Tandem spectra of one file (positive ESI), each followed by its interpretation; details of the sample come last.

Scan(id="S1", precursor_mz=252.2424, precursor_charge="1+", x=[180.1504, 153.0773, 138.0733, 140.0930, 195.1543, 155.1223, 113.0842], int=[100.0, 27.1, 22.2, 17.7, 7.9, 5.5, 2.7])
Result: The ion is C15H30N3+. A better scan would help confirm this. It comes off at 79.7 min.

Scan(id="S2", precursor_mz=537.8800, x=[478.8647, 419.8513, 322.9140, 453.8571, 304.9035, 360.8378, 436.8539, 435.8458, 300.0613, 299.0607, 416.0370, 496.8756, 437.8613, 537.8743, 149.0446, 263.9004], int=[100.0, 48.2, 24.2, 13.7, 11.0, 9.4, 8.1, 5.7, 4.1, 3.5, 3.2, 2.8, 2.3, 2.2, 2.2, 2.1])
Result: Likely inorganic or metal-containing ion. It comes off at 79.7 min.

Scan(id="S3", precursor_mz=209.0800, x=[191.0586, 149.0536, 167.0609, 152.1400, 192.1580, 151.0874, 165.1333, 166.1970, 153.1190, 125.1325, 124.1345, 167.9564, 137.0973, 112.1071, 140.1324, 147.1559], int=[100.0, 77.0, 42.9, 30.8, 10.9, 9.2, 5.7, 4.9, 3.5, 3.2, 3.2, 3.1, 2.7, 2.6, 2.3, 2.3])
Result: Ion formula probably C11H13O4+. A better scan would help confirm this. Some main peaks are unassigned, so the spectrum may be mixed. It comes off at 79.8 min.

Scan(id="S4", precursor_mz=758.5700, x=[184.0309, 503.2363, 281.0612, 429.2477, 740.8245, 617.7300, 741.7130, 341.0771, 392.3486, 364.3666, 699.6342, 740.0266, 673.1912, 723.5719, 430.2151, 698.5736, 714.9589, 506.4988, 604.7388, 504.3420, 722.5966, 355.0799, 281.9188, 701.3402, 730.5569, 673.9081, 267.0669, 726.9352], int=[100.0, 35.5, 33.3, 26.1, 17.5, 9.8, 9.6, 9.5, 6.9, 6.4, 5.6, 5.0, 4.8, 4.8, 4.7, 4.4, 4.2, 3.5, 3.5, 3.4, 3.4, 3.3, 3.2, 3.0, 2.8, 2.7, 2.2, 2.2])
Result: Ion formula probably C42H81NO8P+. A better scan would help confirm this. It comes off at 80.0 min.

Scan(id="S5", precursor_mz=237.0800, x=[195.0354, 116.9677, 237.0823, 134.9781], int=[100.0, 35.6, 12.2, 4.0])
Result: Probably not a sample metabolite as such: calcium adduct ion, CaC8H21O3S+. It comes off at 80.0 min.

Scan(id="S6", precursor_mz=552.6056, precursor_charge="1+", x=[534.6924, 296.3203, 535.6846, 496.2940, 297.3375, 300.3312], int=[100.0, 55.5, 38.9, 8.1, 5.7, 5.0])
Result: Likely inorganic or metal-containing ion. It comes off at 80.0 min.

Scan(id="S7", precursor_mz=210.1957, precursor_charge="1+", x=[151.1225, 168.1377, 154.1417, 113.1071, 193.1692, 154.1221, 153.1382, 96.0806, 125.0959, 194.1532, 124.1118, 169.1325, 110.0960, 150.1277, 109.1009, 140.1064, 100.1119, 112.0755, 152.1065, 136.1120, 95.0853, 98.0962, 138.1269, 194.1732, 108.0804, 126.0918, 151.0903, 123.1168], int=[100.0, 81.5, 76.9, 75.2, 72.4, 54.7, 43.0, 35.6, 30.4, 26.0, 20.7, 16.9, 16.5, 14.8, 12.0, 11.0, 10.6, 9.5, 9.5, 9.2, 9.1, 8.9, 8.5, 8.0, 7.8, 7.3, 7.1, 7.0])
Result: C12H24N3+; most likely C12H23N3 as [M+H]+. No structure assigned. A better scan would help confirm this. It comes off at 80.0 min.
Annotated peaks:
  m/z 95.0853 C7H11+
  m/z 96.0806 C6H10N+
  m/z 98.0962 C6H12N+
  m/z 100.1119 C6H14N+
  m/z 108.0804 C7H10N+
  m/z 109.1009 C8H13+
  m/z 110.0960 C7H12N+
  m/z 113.1071 C6H13N2+ (loss of C6H11N)
  m/z 123.1168 C9H15+ (loss of C3H9N3)
  m/z 124.1118 C8H14N+ (loss of C4H10N2)
  m/z 136.1120 C9H14N+ (loss of C3H10N2)
  m/z 138.1269 C9H16N+ (loss of C3H8N2)
  m/z 150.1277 C10H16N+ (loss of C2H8N2)
  m/z 151.1225 C9H15N2+ (loss of C3H9N)
  m/z 153.1382 C9H17N2+ (loss of C3H7N)
  m/z 193.1692 C12H21N2+ (loss of NH3)

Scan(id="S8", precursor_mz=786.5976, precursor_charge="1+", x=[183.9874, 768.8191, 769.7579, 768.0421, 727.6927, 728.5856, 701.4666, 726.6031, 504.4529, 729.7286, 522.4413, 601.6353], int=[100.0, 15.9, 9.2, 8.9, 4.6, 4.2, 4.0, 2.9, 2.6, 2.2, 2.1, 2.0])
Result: Ion formula probably C44H85NO8P+. It comes off at 80.2 min.

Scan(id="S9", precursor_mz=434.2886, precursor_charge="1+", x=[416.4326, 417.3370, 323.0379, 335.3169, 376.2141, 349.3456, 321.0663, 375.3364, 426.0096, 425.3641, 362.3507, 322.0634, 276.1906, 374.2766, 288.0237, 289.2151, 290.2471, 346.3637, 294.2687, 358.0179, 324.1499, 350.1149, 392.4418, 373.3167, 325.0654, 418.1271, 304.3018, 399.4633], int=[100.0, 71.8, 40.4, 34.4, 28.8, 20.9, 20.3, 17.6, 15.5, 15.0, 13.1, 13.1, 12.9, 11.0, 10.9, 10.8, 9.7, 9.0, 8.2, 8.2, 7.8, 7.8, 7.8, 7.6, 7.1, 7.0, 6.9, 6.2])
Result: Ion formula probably C25H40NO5+. Some main peaks are unassigned, so the spectrum may be mixed. It comes off at 80.2 min.

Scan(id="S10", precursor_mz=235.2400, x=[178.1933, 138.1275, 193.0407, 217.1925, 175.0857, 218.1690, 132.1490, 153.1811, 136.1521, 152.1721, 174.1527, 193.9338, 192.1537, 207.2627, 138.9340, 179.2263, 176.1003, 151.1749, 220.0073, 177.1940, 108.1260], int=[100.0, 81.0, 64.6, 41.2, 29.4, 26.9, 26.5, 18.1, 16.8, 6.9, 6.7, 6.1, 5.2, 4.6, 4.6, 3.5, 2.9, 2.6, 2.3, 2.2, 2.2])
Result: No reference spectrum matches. Formula: undetermined. It comes off at 80.2 min.

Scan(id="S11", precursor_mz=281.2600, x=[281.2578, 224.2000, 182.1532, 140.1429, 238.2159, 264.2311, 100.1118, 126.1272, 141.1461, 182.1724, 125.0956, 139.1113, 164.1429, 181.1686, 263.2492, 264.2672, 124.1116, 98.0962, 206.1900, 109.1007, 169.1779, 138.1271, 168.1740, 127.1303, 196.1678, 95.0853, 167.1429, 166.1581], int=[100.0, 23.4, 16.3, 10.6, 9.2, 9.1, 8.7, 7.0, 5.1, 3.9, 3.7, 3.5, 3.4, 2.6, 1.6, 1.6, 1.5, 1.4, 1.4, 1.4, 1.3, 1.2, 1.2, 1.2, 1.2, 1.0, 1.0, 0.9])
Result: C17H33N2O+; most likely C17H32N2O as [M+H]+. No structure assigned. It comes off at 80.3 min.
Annotated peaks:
  m/z 95.0853 C7H11+
  m/z 98.0962 C6H12N+
  m/z 100.1118 C6H14N+
  m/z 109.1007 C8H13+
  m/z 124.1116 C8H14N+
  m/z 125.0956 C8H13O+
  m/z 126.1272 C8H16N+
  m/z 138.1271 C9H16N+
  m/z 139.1113 C9H15O+
  m/z 140.1429 C9H18N+
  m/z 164.1429 C11H18N+
  m/z 167.1429 C11H19O+
  m/z 168.1740 C11H22N+
  m/z 181.1686 C11H21N2+
  m/z 182.1532 C11H20NO+ (loss of C6H13N)
  m/z 206.1900 C14H24N+ (loss of C3H9NO)
  m/z 224.2000 C14H26NO+ (loss of C3H7N)
  m/z 238.2159 C15H28NO+ (loss of C2H5N)
  m/z 264.2311 C17H30NO+ (loss of NH3)
  m/z 281.2578 C17H33N2O+ (precursor)

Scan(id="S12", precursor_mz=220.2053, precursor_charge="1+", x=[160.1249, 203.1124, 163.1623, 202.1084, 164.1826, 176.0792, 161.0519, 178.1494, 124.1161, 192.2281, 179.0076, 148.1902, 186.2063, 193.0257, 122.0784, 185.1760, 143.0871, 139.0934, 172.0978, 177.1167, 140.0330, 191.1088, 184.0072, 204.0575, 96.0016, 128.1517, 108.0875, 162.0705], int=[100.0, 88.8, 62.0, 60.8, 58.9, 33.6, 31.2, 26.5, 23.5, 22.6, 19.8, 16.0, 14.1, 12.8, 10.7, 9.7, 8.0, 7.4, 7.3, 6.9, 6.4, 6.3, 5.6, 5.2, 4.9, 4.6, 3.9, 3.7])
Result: Ion formula probably C15H26N+. Some main peaks are unassigned, so the spectrum may be mixed. It comes off at 80.3 min.

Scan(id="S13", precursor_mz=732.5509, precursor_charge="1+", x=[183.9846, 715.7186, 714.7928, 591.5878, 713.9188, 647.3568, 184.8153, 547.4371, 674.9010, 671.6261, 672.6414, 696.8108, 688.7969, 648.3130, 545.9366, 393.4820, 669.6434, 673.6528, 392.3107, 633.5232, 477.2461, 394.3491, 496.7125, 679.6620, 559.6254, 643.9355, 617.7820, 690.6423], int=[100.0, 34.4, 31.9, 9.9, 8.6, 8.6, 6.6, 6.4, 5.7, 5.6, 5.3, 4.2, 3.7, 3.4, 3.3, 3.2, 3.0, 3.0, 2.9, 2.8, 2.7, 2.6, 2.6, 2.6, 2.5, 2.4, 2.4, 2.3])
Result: Ion formula probably C40H79NO8P+. A better scan would help confirm this. Some main peaks are unassigned, so the spectrum may be mixed. It comes off at 80.3 min.

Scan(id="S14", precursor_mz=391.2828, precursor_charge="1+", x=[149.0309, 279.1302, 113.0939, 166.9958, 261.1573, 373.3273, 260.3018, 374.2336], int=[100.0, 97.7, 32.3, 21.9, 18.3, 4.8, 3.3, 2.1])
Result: Ion formula probably C24H39O4+. A better scan would help confirm this. Some main peaks are unassigned, so the spectrum may be mixed. It comes off at 80.4 min.

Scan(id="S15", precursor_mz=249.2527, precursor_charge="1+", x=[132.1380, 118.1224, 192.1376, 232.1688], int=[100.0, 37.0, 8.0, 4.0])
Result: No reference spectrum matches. Formula: undetermined. Small ions: 132.1380 C7H18NO+, 118.1224 C6H16NO+. It comes off at 80.4 min.

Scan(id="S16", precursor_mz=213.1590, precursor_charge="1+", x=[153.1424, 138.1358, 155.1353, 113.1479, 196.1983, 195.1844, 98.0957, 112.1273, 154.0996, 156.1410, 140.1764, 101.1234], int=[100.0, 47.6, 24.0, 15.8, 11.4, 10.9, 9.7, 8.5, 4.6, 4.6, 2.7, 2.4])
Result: Ion formula probably C11H21N2O2+. Some main peaks are unassigned, so the spectrum may be mixed. It comes off at 80.4 min.

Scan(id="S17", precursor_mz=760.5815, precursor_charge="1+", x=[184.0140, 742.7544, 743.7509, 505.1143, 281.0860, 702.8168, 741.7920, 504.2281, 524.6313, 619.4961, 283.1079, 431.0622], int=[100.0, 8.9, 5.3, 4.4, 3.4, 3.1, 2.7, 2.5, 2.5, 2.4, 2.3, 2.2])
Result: Ion formula probably C42H83NO8P+. It comes off at 80.4 min.

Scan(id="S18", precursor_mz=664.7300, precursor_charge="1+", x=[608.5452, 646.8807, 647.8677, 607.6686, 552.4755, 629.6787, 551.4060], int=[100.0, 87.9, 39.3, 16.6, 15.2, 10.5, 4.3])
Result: Likely inorganic or metal-containing ion. It comes off at 80.6 min.

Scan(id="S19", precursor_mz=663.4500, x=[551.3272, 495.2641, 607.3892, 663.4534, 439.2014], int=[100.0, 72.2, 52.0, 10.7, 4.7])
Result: [M+H]+ of C42H63O4P, probably Tris(2,4-di-tert-butylphenyl)phosphate, CC(C)(C)c1ccc(OP(=O)(Oc2ccc(C(C)(C)C)cc2C(C)(C)C)Oc2ccc(C(C)(C)C)cc2C(C)(C)C)c(C(C)(C)C)c1. It comes off at 80.6 min.
Chance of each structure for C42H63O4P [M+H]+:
  Tris(2,4-di-tert-butylphenyl)phosphate, CC(C)(C)c1ccc(OP(=O)(Oc2ccc(C(C)(C)C)cc2C(C)(C)C)Oc2ccc(C(C)(C)C)cc2C(C)(C)C)c(C(C)(C)C)c1: 0.80
  tris(3,5-ditert-butylphenyl) phosphate, CC(C)(C)c1cc(OP(=O)(Oc2cc(C(C)(C)C)cc(C(C)(C)C)c2)Oc2cc(C(C)(C)C)cc(C(C)(C)C)c2)cc(C(C)(C)C)c1: 0.04
  not listed: 0.16
Annotated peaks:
  m/z 439.2014 C26H32O4P+
  m/z 495.2641 C30H40O4P+
  m/z 551.3272 C34H48O4P+
  m/z 607.3892 C38H56O4P+ (loss of C4H8)
  m/z 663.4534 C42H64O4P+ (precursor)

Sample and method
Source: Homo sapiens
Instrument: LTQ Orbitrap Velos
Method: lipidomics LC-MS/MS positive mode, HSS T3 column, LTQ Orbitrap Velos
Time: 24 h
Material: primary human airway epithelial cells
Treatment: icMERS-CoV infection
Project: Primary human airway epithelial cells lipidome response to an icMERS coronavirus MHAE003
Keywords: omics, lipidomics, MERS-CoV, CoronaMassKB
